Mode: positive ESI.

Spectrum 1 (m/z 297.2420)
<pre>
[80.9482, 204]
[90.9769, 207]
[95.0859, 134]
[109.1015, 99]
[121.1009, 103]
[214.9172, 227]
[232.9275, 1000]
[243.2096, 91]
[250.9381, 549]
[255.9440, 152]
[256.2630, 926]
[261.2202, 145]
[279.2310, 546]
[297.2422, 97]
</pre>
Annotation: Ion formula probably C18H33O3+. Another ion of the same compound would help confirm this. Some main peaks are unassigned, so the spectrum may be mixed. The spectrum may be mixed. RT 3.3 min. Energy setting: 25.

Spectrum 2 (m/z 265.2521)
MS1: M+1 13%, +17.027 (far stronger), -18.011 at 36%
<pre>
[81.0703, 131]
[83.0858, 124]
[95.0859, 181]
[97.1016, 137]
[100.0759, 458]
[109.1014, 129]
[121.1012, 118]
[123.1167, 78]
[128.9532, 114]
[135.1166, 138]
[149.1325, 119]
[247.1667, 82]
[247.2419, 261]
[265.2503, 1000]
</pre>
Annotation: Neutral losses: H2O to 247.2419. Small ions: 149.1325 C11H17+, 135.1166 C10H15+, 123.1167 C9H15+, 121.1012 C9H13+, 109.1014 C8H13+, 97.1016 C7H13+, 95.0859 C7H11+, 83.0858 C6H11+, 81.0703 C6H9+. Formula: undetermined. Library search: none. RT 3.4 min. Energy setting: 25.

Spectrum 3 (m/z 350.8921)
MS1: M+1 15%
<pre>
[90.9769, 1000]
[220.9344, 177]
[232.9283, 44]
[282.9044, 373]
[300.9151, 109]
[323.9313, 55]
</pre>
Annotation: Reads as inorganic or metal-containing ion. (p = 0.80). RT 3.4 min. Energy setting: 25.

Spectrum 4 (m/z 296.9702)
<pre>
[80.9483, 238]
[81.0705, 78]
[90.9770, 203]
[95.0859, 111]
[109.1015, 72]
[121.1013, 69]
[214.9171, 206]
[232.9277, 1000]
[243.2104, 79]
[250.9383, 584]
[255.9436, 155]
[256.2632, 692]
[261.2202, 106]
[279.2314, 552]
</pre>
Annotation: Small ions: 95.0859 C7H11+. Formula: undetermined. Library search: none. The spectrum may be mixed. RT 3.4 min. Energy setting: 25.

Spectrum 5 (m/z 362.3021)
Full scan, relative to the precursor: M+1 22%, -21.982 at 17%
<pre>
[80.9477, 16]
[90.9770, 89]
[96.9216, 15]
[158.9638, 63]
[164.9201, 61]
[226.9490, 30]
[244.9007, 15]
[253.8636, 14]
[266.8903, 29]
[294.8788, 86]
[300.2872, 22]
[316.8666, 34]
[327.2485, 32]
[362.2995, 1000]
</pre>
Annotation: Formula: undetermined. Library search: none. RT 3.4 min. Energy setting: 25.

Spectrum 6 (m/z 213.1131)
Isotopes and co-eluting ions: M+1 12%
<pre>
[85.0650, 17]
[88.0761, 107]
[153.0908, 18]
[177.0906, 53]
[177.1270, 24]
[195.1013, 21]
[195.1368, 38]
[196.0865, 108] (C12H10N3+ (NH3 lost))
[197.0944, 412] (C12H11N3+•)
[213.1127, 1000] (C12H13N4+ precursor)
</pre>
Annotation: Ion C12H13N4+, likely [M+H]+ of C12H12N4; structure open. (p = 0.86). RT 3.3 min. Energy setting: 25.
Ranked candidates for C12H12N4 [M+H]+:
- carbazole-3,6,9-triamine, Nc1ccc2c(c1)c1cc(N)ccc1n2N (13%)
- carbazole-2,7,9-triamine, Nc1ccc2c3ccc(N)cc3n(N)c2c1 (10%)
- 5,10-dihydrophenazine-2,8-diamine, Nc1ccc2c(c1)Nc1cc(N)ccc1N2 (5%)
- biphenylene-2,3,6,7-tetramine, Nc1cc2c(cc1N)-c1cc(N)c(N)cc1-2 (5%)
- other (67%)

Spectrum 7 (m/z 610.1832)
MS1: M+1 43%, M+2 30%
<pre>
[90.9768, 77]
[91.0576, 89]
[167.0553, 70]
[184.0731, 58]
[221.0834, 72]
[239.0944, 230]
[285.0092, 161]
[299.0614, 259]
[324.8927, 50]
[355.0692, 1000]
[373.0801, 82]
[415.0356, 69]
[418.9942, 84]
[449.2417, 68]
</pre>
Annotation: Reads as siloxane background ion. (p = 0.95). RT 3.4 min. Energy setting: 25.

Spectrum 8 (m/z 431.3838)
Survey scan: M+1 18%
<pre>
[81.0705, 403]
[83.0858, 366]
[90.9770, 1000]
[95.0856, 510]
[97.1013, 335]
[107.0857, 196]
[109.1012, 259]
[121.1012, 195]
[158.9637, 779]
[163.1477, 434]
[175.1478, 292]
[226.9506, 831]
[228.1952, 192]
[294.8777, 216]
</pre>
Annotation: Small ions: 121.1012 C9H13+, 109.1012 C8H13+, 107.0857 C8H11+, 97.1013 C7H13+, 95.0856 C7H11+, 83.0858 C6H11+. Formula: undetermined. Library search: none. RT 3.3 min. Energy setting: 25.

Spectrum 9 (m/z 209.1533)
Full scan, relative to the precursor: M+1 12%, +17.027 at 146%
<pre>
[81.0703, 388] (C6H9+)
[84.9601, 149]
[93.0702, 156] (C7H9+)
[95.0858, 413] (C7H11+)
[97.0652, 130] (C6H9O+)
[107.0857, 214] (C8H11+)
[109.1012, 129] (C8H13+)
[131.0853, 136] (C10H11+ (C3H10O2 lost))
[149.0231, 497]
[149.1322, 222] (C11H17+ (C2H4O2 lost))
[163.1474, 134] (C12H19+ (CH2O2 lost))
[173.1322, 449] (C13H17+ (2 H2O lost))
[191.1428, 275] (C13H19O+ (H2O lost))
[209.1525, 1000] (C13H21O2+ precursor)
</pre>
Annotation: Composition C13H21O2+; not identified further. (p = 0.99). RT 3.4 min. Energy setting: 25.

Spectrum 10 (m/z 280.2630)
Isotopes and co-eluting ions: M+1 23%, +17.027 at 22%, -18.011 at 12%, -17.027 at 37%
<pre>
[80.9484, 70]
[81.0704, 119] (C6H9+)
[82.9453, 308]
[83.0860, 85] (C6H11+)
[90.9769, 177]
[95.0858, 152] (C7H11+)
[109.1013, 108] (C8H13+)
[123.1170, 85] (C9H15+)
[149.0228, 76]
[216.9507, 88]
[234.9611, 86]
[245.2258, 260] (C18H29+ (H2O + NH3 lost))
[263.2365, 354] (C18H31O+ (NH3 lost))
[280.2639, 1000] (C18H34NO+ precursor)
</pre>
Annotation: Tentatively the lipid FA 18:2 amide (C18H33NO, [M+H]+). (p = 0.68). RT 3.4 min. Energy setting: 25.

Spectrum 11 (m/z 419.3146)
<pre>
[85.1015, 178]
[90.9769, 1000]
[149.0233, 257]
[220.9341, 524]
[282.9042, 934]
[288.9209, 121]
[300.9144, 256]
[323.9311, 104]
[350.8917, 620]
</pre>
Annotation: Composition C26H43O4+; not identified further. Some main peaks are unassigned, so the spectrum may be mixed. The spectrum may be mixed. RT 3.4 min. Energy setting: 25.

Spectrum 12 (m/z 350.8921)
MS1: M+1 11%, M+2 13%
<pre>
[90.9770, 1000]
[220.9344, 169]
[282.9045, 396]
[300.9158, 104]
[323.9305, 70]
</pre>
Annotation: Reads as inorganic or metal-containing ion. (p = 0.80). RT 3.3 min. Energy setting: 25.

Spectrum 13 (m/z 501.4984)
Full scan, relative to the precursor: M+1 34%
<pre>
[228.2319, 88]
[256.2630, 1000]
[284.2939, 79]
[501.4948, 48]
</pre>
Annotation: Formula candidates: C30H65N2O3+ (60% of fragment height). Top candidate: [M+H]+ of C30H64N2O3. Assuming C30H65N2O3+: main product ions: 256.2630 C16H34NO+, 228.2319 C14H30NO+. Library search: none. RT 3.3 min. Energy setting: 25.

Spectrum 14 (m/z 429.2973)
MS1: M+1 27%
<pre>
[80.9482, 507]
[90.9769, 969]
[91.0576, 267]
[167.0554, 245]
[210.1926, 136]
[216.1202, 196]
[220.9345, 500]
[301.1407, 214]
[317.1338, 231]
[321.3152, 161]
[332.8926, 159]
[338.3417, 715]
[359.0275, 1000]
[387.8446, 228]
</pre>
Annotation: Ion formula probably C22H46KO5+. Another ion of the same compound would help confirm this. RT 3.4 min. Energy setting: 25.

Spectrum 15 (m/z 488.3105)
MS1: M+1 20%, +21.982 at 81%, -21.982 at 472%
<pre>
[90.9770, 41]
[176.9921, 150] (C3H7NaO5P+)
[427.2582, 69] (C21H41NaO5P+ (C2H7NO lost))
[445.2681, 1000] (C21H43NaO6P+ (C2H5N lost))
[488.3102, 249] (C23H48NNaO6P+ precursor)
</pre>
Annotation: Likely the lipid LPE O-18:1 (C23H48NO6P, [M+Na]+). (p = 0.72). RT 3.4 min. Energy setting: 25.

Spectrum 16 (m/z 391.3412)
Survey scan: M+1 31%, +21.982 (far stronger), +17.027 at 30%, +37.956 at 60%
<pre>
[75.0445, 753] (C3H7O2+)
[85.1015, 328] (C6H13+)
[90.9770, 293]
[93.0550, 171] (C3H9O3+)
[97.1013, 81] (C7H13+)
[99.1166, 56] (C7H15+)
[131.0700, 134] (C6H11O3+)
[149.0231, 1000]
[149.0805, 196] (C6H13O4+)
[167.0335, 184]
[167.0908, 133] (C6H15O5+)
[214.2533, 74]
[220.9343, 67]
[282.9045, 186]
</pre>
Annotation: Ion C22H47O5+, likely [M+H]+ of C22H46O5; structure open. Likely class: Glycerolipids. (p = 0.97). RT 3.4 min. Energy setting: 25.
Ranked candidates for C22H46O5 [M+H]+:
- CC(C)CCCC(C)CCCC(C)CCCOCC(O)COCC(O)CO (24%)
- 3-(3-hexadecoxy-2-hydroxypropoxy)propane-1,2-diol, CCCCCCCCCCCCCCCCOCC(O)COCC(O)CO (21%)
- 3-(2-hexadecoxy-3-hydroxypropoxy)propane-1,2-diol, CCCCCCCCCCCCCCCCOC(CO)COCC(O)CO (4%)
- other (51%)

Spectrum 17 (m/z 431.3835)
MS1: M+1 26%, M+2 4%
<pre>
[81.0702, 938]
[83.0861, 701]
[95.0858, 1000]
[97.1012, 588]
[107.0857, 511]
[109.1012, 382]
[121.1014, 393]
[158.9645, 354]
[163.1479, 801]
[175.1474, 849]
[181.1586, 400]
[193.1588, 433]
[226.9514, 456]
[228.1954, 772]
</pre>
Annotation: Small ions: 163.1479 C12H19+, 121.1014 C9H13+, 109.1012 C8H13+, 107.0857 C8H11+, 97.1012 C7H13+, 95.0858 C7H11+, 81.0702 C6H9+. Formula: undetermined. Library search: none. RT 3.4 min. Energy setting: 25.

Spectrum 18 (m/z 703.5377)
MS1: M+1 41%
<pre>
[184.0729, 1000] (C5H15NO4P+)
</pre>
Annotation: Tentatively the lipid PC O-30:3 (C38H72NO7P, [M+NH4]+). (p = 0.53). RT 3.4 min. Energy setting: 25.

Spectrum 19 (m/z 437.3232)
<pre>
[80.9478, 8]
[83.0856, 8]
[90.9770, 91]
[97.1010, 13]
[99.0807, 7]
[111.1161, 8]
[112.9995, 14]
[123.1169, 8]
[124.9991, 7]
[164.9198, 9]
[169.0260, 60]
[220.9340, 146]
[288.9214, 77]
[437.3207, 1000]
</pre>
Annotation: Small ions: 123.1169 C9H15+, 97.1010 C7H13+, 83.0856 C6H11+. Formula: undetermined. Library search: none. The spectrum may be mixed. RT 3.4 min. Energy setting: 25.

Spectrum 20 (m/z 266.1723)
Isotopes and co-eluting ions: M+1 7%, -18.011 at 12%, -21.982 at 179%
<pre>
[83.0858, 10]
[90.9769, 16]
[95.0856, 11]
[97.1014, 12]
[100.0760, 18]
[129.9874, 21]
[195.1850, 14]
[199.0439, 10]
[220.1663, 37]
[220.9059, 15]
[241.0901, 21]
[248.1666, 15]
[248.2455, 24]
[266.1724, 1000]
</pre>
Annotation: Composition C13H25NNaO3+; not identified further. Another ion of the same compound would help confirm this. RT 3.4 min. Energy setting: 25.

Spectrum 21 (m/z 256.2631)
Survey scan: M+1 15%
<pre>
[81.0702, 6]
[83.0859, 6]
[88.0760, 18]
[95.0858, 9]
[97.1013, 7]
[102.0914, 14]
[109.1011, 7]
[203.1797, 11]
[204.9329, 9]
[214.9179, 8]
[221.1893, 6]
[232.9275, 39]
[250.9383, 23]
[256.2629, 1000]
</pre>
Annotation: Composition C16H34NO+; not identified further. This scan alone may not settle the call. RT 3.3 min. Energy setting: 25.

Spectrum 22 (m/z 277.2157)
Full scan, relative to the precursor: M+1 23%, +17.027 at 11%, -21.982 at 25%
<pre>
[81.0701, 68] (C6H9+)
[90.9768, 113]
[93.0699, 61] (C7H9+)
[95.0856, 69] (C7H11+)
[109.1011, 68] (C8H13+)
[119.0854, 56] (C9H11+)
[121.1013, 79] (C9H13+)
[135.1167, 87] (C10H15+)
[137.0594, 90] (C8H9O2+)
[149.1316, 55] (C11H17+)
[217.1941, 58]
[248.9395, 55]
[259.2046, 128]
[277.2154, 1000] (C18H29O2+ precursor)
</pre>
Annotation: Composition C18H29O2+; not identified further. (p = 1.00). RT 3.4 min. Energy setting: 25.

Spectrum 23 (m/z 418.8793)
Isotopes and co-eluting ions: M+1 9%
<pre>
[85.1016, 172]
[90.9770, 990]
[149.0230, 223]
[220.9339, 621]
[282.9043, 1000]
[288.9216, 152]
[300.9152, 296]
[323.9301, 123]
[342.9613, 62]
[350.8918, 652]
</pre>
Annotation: Reads as inorganic or metal-containing ion. (p = 0.80). RT 3.3 min. Energy setting: 25.

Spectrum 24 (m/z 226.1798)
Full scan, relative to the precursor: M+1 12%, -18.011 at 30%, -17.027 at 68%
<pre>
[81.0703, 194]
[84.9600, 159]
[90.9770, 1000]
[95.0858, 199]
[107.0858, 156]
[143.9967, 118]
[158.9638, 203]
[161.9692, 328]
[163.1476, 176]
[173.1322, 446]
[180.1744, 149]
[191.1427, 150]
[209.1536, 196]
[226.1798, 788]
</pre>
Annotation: Ion formula probably C13H24NO2+. This scan alone may not settle the call. RT 3.4 min. Energy setting: 25.

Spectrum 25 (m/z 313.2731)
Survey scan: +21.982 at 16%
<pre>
[81.0704, 73] (C6H9+)
[83.0860, 62] (C6H11+)
[85.1016, 85] (C6H13+)
[90.9770, 66]
[95.0858, 119] (C7H11+)
[97.1015, 53] (C7H13+)
[109.1014, 82] (C8H13+)
[123.1169, 48] (C9H15+)
[239.2357, 38]
[248.9006, 96]
[257.2464, 37]
[266.9108, 78]
[271.2256, 110]
[313.2728, 1000] (C19H37O3+ precursor)
</pre>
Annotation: Likely the lipid MG 16:0 (C19H38O4, [M+H-H2O]+). (p = 0.72). RT 3.4 min. Energy setting: 25.

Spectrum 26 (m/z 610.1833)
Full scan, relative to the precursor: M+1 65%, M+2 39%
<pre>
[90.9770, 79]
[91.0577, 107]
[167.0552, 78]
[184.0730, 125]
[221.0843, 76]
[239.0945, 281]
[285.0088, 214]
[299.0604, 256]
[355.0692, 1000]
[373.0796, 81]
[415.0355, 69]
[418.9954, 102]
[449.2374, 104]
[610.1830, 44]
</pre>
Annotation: Reads as siloxane background ion. (p = 0.95). RT 3.3 min. Energy setting: 25.

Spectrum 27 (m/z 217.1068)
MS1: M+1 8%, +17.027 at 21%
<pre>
[80.9483, 401]
[89.0600, 62] (C4H9O2+)
[90.9770, 147]
[101.0595, 46] (C5H9O2+)
[111.0442, 257] (C6H7O2+)
[119.0853, 39] (C9H11+ (CH6O5 lost))
[129.0547, 92] (C6H9O3+ (C4H8O2 lost))
[133.1009, 46]
[143.0701, 47] (C7H11O3+ (C3H6O2 lost))
[147.1160, 45]
[155.0700, 656] (C8H11O3+ (C2H6O2 lost))
[173.0805, 625] (C8H13O4+ (C2H4O lost))
[199.0955, 88]
[217.1058, 1000] (C10H17O5+ precursor)
</pre>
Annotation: Ion C10H17O5+, likely [M+H]+ of C10H16O5; structure open. (p = 0.79). RT 3.3 min. Energy setting: 25.
Ranked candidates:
- Lactone G (AA-DEG), O=C1CCCCC(=O)OCCOCCO1 as [M+H]+ (29%)
- bis(2-hydroxyethyl) hexanedioate, O=C(CCCCC(=O)OCCO)OCCO as [M+H-H2O]+ (5%)
- other (66%)

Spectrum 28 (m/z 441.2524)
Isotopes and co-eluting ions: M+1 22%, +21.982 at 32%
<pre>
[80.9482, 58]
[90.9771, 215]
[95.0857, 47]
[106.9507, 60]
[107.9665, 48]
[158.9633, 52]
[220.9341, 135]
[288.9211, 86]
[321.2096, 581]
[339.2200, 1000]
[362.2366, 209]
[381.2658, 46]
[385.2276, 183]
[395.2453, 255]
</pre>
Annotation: Formula candidates: C29H33N2O2+ (51% of fragment height). Top candidate: [M+H]+ of C29H32N2O2. Assuming C29H33N2O2+: main product ions: 385.2276 C26H29N2O+, 95.0857 C7H11+. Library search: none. RT 3.3 min. Energy setting: 25.

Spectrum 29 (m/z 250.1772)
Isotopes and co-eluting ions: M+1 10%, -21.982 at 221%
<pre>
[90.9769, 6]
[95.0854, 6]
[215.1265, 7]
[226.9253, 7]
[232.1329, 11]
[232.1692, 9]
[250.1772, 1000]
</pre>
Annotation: Composition C13H25NNaO2+; not identified further. Another ion of the same compound would help confirm this. RT 3.3 min. Energy setting: 25.

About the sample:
Sample origin: Homo sapiens
Mass spectrometer: ABI Sciex 6600 TripleTOF
Sample: genotype: circLARP2 knockout; material: Cultured cells; strain: PLC/PRF/5 (PLC) hepatocellular carcinoma cell line; chromatography: HILIC; ACQUITY UPLC BEH Amide (100 x 2.1mm,1.7um)
Dataset: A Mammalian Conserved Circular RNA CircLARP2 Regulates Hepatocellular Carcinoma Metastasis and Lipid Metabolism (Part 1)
